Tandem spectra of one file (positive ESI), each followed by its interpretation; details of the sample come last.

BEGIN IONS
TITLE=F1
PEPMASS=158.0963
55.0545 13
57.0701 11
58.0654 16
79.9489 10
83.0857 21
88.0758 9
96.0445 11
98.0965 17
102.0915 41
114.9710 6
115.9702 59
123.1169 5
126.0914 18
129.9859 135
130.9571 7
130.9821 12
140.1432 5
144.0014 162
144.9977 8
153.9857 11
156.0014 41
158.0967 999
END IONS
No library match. Formula: undetermined. Low-mass fragments fit 58.0654 C3H8N+. tR 27.3 min.

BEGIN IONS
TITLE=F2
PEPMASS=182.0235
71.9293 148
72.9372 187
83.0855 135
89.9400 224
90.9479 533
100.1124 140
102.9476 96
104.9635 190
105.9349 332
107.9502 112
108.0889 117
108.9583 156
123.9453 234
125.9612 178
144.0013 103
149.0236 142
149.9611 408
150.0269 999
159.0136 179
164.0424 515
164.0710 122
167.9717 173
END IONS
Likely inorganic or metal-containing ion. tR 27.3 min.

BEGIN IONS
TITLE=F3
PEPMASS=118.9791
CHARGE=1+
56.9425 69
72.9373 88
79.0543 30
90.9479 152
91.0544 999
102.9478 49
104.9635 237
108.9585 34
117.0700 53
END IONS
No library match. Formula: undetermined. Precursor loses C2H4 to 90.9479. tR 27.4 min.

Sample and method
MS platform: Q Exactive HF
Study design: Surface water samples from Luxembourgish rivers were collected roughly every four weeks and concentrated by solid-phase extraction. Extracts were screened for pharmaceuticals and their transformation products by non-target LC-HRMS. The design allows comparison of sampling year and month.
Sample: extract: solid-phase extraction (HLB disk), acetonitrile/water 10:90; material: river surface water; setting: river, Luxembourg monitoring; method: LC-HRMS Q Exactive HF, positive mode
Title: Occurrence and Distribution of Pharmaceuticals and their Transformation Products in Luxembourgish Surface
